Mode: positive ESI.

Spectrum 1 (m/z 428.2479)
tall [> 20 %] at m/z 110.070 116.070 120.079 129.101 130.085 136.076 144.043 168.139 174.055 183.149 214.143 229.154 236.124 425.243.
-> Low-mass fragments fit 116.070 C5H10NO2+. Elutes at 6.0 min.

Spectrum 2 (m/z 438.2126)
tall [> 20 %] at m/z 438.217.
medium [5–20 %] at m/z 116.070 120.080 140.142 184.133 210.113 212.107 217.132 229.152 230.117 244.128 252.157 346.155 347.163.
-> Low-mass fragments fit 140.142 C9H18N+, 116.070 C5H10NO2+. Elutes at 7.4 min.

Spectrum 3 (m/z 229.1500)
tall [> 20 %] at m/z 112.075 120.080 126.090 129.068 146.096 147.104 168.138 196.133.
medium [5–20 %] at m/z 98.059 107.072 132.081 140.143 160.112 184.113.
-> Low-mass fragments fit 140.143 C9H18N+. Elutes at 6.8 min.

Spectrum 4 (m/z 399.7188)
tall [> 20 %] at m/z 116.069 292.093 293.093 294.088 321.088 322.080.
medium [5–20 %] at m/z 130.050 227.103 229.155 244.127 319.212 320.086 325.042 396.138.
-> Low-mass fragments fit 116.069 C5H10NO2+. Elutes at 7.6 min.

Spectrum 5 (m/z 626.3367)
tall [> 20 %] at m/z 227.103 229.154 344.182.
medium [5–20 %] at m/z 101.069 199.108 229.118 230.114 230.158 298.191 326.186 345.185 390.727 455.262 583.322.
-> Low-mass fragments fit 101.069 C4H9N2O+. Elutes at 7.2 min.

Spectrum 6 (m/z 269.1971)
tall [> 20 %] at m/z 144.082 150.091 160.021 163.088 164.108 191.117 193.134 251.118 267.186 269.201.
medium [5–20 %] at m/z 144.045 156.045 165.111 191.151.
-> Losses from the precursor: C6H6 to 191.151. Elutes at 6.7 min.

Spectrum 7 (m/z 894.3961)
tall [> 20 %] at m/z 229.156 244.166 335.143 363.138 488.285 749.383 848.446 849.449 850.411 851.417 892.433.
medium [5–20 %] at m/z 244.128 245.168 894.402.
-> Losses from the precursor: CO2 to 850.411. Elutes at 6.7 min.

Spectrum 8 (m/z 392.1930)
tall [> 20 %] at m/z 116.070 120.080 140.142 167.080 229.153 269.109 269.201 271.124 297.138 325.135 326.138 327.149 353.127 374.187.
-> Ranked ion formulas (unconfirmed): C23H26N3O3+ (score 0.78, explains 89%). Top candidate: [M+H]+ of C23H25N3O3. Assuming C23H26N3O3+: fragments: 374.187 C23H24N3O2+, 327.149 C22H19N2O+, 325.135 C22H17N2O+, 297.138 C21H17N2+, 271.124 C19H15N2+, 167.080 C8H11N2O2+, 140.142 C9H18N+, 116.070 C5H10NO2+. Elutes at 6.7 min.

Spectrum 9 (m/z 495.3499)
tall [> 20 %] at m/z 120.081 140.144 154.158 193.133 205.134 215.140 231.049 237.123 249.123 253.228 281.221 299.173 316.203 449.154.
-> Low-mass fragments fit 154.158 C10H20N+, 140.144 C9H18N+. Elutes at 7.4 min.

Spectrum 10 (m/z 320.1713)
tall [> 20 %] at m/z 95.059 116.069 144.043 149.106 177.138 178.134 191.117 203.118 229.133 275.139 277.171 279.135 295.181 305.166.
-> Low-mass fragments fit 116.069 C5H10NO2+. Ranked ion formulas (unconfirmed): C20H22N3O+ (score 0.09, explains 89%). Elutes at 6.3 min.

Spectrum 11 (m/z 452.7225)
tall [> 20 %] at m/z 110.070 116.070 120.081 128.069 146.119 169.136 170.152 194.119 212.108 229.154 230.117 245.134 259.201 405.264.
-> Low-mass fragments fit 116.070 C5H10NO2+. Elutes at 7.4 min.

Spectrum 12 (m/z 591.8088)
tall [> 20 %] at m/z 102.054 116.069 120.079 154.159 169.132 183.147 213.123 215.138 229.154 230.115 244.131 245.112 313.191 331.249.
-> Low-mass fragments fit 154.159 C10H20N+, 116.069 C5H10NO2+, 102.054 C4H8NO2+. Elutes at 6.9 min.

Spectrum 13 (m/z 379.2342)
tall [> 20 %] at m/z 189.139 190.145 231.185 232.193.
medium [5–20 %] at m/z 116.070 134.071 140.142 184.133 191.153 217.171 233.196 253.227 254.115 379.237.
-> Low-mass fragments fit 140.142 C9H18N+, 116.070 C5H10NO2+. Elutes at 6.7 min.

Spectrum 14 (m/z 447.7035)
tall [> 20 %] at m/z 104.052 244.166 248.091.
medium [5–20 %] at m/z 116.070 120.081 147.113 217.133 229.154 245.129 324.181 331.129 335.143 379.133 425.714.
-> Low-mass fragments fit 116.070 C5H10NO2+. Elutes at 6.7 min.

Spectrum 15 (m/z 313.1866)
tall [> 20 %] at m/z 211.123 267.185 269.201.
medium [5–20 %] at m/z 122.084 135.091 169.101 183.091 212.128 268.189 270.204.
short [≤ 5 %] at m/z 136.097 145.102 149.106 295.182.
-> Ranked ion formulas (unconfirmed): C19H25N2O2+ (score 0.15, explains 93%). Elutes at 6.8 min.

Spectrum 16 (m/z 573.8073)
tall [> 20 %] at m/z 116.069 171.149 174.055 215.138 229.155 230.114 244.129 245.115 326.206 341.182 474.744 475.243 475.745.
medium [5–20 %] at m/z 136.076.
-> Low-mass fragments fit 116.069 C5H10NO2+. Elutes at 6.2 min.

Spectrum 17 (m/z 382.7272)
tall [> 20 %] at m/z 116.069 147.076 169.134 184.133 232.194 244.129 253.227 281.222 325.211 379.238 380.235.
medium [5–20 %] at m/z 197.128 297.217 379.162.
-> Low-mass fragments fit 116.069 C5H10NO2+. Elutes at 6.7 min.

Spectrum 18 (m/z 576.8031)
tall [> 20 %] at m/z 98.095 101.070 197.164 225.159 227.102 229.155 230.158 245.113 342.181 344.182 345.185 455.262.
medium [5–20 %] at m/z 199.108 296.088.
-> Low-mass fragments fit 101.070 C4H9N2O+, 98.095 C6H12N+. Elutes at 7.1 min.

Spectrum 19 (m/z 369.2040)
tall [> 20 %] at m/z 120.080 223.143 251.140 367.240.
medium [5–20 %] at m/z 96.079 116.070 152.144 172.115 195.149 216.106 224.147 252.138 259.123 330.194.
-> Low-mass fragments fit 152.144 C10H18N+, 116.070 C5H10NO2+. Elutes at 6.5 min.

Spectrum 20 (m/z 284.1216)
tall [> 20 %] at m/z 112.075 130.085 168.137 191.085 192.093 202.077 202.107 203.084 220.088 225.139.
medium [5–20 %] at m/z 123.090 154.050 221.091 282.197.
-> Unassigned. Elutes at 6.8 min.

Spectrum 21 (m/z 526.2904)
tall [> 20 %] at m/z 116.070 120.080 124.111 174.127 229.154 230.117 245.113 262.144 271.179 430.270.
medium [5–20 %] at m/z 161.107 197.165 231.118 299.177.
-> Low-mass fragments fit 116.070 C5H10NO2+. Elutes at 6.8 min.

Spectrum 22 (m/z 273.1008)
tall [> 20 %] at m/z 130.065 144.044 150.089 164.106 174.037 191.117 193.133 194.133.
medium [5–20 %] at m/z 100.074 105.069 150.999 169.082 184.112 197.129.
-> Losses from the precursor: HPO3 to 193.133. Elutes at 7.6 min.

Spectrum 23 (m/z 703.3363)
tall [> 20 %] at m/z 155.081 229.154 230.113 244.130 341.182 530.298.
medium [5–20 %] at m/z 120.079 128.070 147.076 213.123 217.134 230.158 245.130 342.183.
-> Not annotated. Elutes at 6.6 min.

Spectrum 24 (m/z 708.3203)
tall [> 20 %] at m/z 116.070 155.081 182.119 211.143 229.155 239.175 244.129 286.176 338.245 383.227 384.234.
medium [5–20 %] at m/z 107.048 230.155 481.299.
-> Low-mass fragments fit 116.070 C5H10NO2+. Elutes at 7.4 min.

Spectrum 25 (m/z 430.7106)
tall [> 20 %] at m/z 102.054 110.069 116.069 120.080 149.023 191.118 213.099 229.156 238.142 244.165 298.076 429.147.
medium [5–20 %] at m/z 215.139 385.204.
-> Low-mass fragments fit 116.069 C5H10NO2+, 102.054 C4H8NO2+. Elutes at 6.2 min.

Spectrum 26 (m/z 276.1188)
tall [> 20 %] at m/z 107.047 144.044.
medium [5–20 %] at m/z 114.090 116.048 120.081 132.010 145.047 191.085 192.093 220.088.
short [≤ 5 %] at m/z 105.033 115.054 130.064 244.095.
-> Ranked ion formulas (unconfirmed): C15H18NO4+ (score 0.17, explains 78%). Elutes at 6.5 min.

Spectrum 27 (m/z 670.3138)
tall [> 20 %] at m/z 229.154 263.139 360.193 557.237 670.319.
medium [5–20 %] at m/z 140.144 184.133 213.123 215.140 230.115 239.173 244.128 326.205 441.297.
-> Low-mass fragments fit 140.144 C9H18N+. Elutes at 7.5 min.

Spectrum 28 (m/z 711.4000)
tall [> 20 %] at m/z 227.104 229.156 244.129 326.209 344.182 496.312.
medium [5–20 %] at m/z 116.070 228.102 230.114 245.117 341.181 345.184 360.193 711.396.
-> Low-mass fragments fit 116.070 C5H10NO2+. Elutes at 6.6 min.

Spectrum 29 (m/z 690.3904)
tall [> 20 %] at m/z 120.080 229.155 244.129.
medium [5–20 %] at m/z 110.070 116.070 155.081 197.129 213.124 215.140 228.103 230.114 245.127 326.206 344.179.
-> Low-mass fragments fit 116.070 C5H10NO2+. Elutes at 6.6 min.

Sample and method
Organism or sample type: Photorhabdus or Xenorhabdus
Mass spectrometer: impact
Preparation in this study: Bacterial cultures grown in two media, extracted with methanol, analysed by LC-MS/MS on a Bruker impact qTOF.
Run details: material: bacterial culture extract; method: Bruker impact qTOF LC-MS/MS; extract: methanol
Project: PhotoXeno Thai screen
Repository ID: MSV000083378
